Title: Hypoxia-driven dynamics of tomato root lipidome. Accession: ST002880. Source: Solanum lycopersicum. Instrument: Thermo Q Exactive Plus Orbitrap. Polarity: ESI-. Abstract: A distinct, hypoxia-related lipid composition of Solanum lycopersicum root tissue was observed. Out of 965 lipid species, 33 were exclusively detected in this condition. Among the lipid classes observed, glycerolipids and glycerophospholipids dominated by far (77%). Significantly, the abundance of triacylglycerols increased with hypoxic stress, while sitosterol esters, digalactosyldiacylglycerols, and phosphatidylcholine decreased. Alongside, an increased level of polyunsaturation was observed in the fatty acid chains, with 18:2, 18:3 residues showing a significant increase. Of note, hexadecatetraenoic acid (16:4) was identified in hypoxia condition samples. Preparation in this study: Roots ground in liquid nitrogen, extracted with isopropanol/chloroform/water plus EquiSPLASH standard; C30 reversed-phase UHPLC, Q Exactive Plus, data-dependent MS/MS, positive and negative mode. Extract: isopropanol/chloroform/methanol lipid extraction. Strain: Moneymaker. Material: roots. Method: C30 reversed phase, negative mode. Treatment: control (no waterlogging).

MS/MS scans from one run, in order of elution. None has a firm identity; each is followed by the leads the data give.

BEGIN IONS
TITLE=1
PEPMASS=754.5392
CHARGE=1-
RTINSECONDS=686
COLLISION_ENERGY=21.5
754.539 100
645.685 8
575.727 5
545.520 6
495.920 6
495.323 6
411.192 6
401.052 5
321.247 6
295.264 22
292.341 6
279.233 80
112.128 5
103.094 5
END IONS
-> Ion formula probably C42H77NO8P-. (p = 0.69).
Annotated peaks: m/z 754.539 precursor; m/z 495.323 C28H48O5P-; m/z 295.264 C19H35O2-; m/z 279.233 C18H31O2-

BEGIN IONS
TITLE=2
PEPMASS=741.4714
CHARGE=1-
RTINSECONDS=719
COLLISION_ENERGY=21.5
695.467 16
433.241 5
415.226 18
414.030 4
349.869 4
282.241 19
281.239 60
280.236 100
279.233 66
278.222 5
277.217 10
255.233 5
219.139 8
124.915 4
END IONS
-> The ion is C40H70O10P-. (p = 0.98).
Annotated peaks: m/z 695.467 C39H68O8P- loss of CH2O2; m/z 415.226 C21H36O6P-; m/z 279.233 C18H31O2-; m/z 277.217 C18H29O2-; m/z 255.233 C16H31O2-; m/z 219.139 C14H19O2-

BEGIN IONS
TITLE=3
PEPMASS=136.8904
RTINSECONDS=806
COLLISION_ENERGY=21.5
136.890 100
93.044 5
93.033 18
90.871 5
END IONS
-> Reads as inorganic or metal-containing ion. This scan alone may not settle the call. (p = 0.78)

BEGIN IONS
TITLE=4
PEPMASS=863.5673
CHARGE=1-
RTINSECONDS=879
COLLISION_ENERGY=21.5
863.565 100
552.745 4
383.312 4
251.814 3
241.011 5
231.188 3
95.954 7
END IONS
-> Ion formula probably C45H84O13P-. This scan alone may not settle the call.

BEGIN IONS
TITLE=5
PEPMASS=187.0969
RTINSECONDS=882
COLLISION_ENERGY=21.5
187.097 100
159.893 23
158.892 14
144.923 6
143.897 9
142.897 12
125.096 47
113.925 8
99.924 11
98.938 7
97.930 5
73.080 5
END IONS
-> Ion formula probably C9H15O4-. Possibly formed in the source.

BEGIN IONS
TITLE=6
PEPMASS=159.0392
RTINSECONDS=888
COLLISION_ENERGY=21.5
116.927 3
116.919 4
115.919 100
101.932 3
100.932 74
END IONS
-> Reads as inorganic or metal-containing ion. (p = 0.80) The spectrum may be mixed.

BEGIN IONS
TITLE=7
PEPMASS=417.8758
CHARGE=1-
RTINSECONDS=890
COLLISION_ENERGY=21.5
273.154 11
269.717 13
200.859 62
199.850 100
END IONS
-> Reads as inorganic or metal-containing ion. (p = 0.65)

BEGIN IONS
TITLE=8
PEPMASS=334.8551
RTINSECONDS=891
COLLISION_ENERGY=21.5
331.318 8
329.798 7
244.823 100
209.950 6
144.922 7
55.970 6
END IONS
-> Reads as inorganic or metal-containing ion. (p = 0.65)

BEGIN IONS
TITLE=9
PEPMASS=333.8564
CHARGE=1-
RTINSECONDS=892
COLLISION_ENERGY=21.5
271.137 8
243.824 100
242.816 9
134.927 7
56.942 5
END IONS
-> Reads as inorganic or metal-containing ion. (p = 0.65)

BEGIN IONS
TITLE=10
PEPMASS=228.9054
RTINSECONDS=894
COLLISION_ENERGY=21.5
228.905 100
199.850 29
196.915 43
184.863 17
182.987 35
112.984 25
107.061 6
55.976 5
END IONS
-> Reads as inorganic or metal-containing ion. (p = 0.80) The spectrum may be mixed.

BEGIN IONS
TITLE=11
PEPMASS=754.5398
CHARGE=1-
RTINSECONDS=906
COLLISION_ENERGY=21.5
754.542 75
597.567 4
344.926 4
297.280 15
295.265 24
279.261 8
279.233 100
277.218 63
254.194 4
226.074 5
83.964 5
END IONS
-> Ion C42H77NO8P-, likely [M-H]- of C42H78NO8P; structure open. Likely class: Glycerophospholipids. (p = 0.98).
Annotated peaks: m/z 754.542 precursor; m/z 297.280 C19H37O2-; m/z 295.265 C19H35O2-; m/z 279.233 C18H31O2-; m/z 277.218 C18H29O2-

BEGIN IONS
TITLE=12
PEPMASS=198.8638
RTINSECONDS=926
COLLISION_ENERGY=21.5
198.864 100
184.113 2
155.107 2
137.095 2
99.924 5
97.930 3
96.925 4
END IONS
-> Reads as inorganic or metal-containing ion. (p = 0.80)

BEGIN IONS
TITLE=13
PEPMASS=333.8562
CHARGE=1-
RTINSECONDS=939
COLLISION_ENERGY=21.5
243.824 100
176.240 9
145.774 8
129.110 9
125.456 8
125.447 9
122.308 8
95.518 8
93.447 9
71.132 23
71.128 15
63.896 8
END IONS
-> Reads as inorganic or metal-containing ion. This scan alone may not settle the call. (p = 0.78)

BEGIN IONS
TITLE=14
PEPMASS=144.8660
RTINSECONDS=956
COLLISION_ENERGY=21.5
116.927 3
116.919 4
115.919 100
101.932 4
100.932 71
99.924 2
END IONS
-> Reads as inorganic or metal-containing ion. (p = 0.80) The spectrum may be mixed.

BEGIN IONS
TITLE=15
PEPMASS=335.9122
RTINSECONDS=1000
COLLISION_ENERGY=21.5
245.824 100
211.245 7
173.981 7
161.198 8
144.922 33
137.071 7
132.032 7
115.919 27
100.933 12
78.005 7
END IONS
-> Reads as inorganic or metal-containing ion. (p = 0.80)

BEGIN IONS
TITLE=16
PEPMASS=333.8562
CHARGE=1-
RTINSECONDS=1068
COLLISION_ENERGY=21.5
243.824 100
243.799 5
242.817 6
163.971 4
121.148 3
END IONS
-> Reads as inorganic or metal-containing ion. This scan alone may not settle the call. (p = 0.78)

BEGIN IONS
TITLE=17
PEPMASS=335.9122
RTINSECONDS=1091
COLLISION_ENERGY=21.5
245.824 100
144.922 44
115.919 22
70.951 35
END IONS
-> Reads as inorganic or metal-containing ion. (p = 0.65)

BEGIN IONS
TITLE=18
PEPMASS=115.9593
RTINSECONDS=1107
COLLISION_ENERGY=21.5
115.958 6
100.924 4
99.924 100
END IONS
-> Reads as inorganic or metal-containing ion. This scan alone may not settle the call. (p = 0.78) The spectrum may be mixed.

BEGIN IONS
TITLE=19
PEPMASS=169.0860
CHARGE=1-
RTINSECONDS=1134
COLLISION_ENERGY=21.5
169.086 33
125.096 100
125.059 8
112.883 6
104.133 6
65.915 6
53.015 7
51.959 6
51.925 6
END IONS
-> Neutral losses: CO2 to 125.096.

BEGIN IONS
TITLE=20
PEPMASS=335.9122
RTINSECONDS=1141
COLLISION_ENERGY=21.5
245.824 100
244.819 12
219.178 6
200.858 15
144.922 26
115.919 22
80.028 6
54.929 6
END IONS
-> Reads as inorganic or metal-containing ion. (p = 0.80)

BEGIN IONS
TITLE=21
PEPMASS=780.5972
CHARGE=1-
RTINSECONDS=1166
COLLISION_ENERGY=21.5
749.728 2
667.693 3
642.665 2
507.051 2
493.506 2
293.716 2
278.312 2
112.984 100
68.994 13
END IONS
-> Ion formula probably C43H83NNaO9-. This ion alone may not settle the call.

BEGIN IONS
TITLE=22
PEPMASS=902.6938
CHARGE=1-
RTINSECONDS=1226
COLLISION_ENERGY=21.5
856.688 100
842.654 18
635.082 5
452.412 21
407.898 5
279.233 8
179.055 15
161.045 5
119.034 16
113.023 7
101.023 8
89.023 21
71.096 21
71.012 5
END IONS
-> The ion is C50H96NO12-.

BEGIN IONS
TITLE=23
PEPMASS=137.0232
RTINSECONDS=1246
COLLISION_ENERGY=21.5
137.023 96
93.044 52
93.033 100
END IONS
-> Reads as inorganic or metal-containing ion. This scan alone may not settle the call. (p = 0.78) The spectrum may be mixed.

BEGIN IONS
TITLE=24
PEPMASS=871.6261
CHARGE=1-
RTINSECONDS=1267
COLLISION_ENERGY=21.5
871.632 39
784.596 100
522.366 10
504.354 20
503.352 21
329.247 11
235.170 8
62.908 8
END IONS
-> The ion is C48H89NO10P-. The selected precursor is its M+1 isotope peak.

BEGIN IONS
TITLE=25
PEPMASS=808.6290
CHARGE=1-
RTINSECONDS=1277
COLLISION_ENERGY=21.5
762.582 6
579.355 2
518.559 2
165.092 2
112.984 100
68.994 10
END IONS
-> Ion formula probably C45H87NNaO9-. This ion alone may not settle the call.

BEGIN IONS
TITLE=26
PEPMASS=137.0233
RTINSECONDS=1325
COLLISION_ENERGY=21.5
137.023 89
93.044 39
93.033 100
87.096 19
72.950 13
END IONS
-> Reads as inorganic or metal-containing ion. This scan alone may not settle the call. (p = 0.78) The spectrum may be mixed.

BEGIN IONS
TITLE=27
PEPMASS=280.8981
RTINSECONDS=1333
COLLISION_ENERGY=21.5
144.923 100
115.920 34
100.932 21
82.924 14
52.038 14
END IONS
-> Reads as inorganic or metal-containing ion. (p = 0.80)

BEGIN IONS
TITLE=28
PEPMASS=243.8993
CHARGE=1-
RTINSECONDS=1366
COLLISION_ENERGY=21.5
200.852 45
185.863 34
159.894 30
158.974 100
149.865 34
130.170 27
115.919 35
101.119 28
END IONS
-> Reads as inorganic or metal-containing ion. (p = 0.65)

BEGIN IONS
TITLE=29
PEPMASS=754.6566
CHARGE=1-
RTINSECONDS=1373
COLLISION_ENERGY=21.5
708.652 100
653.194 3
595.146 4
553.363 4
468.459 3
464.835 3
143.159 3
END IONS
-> Ion formula probably C45H88NO7-. (p = 0.89).
Annotated peaks: m/z 708.652 C44H86NO5- loss of CH2O2
